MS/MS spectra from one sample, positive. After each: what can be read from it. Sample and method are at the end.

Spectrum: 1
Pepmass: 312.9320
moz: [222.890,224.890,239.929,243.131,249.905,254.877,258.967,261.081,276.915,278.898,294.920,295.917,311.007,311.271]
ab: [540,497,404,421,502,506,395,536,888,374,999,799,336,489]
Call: Reads as inorganic or metal-containing ion. This scan alone may not settle the call. Estimated probability 0.60. Retention 78 s.

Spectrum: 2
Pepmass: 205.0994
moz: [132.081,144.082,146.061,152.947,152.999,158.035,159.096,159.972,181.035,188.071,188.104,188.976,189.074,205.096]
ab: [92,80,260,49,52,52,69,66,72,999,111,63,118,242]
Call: [M+H]+ of C11H12N2O2; best candidate, uncertain: Tryptophan, NC(Cc1c[nH]c2ccccc12)C(=O)O. This scan alone may not settle the call. Estimated probability 0.66. Retention 81 s.
Annotated peaks: 132.081 C9H10N+ loss of C2H3NO2 | 144.082 C10H10N+ loss of CH3NO2 | 146.061 C9H8NO+ loss of C2H5NO | 188.071 C11H10NO2+ loss of NH3 | 205.096 precursor
Chance of each structure for C11H12N2O2 [M+H]+: Tryptophan, NC(Cc1c[nH]c2ccccc12)C(=O)O, p=66% | something else, p=34%

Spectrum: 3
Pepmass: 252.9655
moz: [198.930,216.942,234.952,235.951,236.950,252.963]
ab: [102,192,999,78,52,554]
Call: Reads as inorganic or metal-containing ion. Estimated probability 0.80. Retention 85 s.

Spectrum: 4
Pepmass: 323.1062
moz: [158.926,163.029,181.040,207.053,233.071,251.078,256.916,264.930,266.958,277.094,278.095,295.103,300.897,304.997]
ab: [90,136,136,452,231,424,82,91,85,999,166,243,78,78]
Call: Best ion formula, uncertain: C18H15N2O4+. This scan alone may not settle the call. Estimated probability 0.69. Retention 88 s.
Annotated peaks: 233.071 C15H9N2O+ loss of C3H6O3 | 277.094 C17H13N2O2+ loss of CH2O2

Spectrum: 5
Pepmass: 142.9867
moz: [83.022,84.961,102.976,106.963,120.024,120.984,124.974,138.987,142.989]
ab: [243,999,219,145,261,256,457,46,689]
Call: Reads as inorganic or metal-containing ion. This scan alone may not settle the call. Estimated probability 0.72. Retention 81 s.

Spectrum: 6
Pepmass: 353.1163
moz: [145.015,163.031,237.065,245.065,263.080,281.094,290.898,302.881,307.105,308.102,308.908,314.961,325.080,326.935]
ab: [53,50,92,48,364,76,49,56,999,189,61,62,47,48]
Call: Best ion formula, uncertain: C19H17N2O5+. This scan alone may not settle the call. Estimated probability 0.70. Retention 85 s.
Annotated peaks: 145.015 C5H5O5+ | 237.065 C14H9N2O2+ | 263.080 C16H11N2O2+ loss of C3H6O3 | 281.094 C16H13N2O3+ loss of C3H4O2 | 307.105 C18H15N2O3+ loss of CH2O2 | 325.080 C17H13N2O5+ loss of C2H4

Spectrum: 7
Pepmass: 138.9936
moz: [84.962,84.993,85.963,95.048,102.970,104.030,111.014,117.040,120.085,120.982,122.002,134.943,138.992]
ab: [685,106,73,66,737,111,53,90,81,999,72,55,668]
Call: Reads as calcium adduct ion (CaCH7O5+). Estimated probability 0.79. Retention 94 s.

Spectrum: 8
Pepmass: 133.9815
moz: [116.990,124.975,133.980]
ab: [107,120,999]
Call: Reads as inorganic or metal-containing ion. This scan alone may not settle the call. Estimated probability 0.70. Retention 84 s.

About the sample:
Organism or sample type: Homo sapiens
MS platform: maXis
Clinical group: healthy
Method: C18 reverse phase, ESI positive, maXis
Extract: ethanol-water 1:1
Material: facial skin swab
Project: Shiseido skin samples
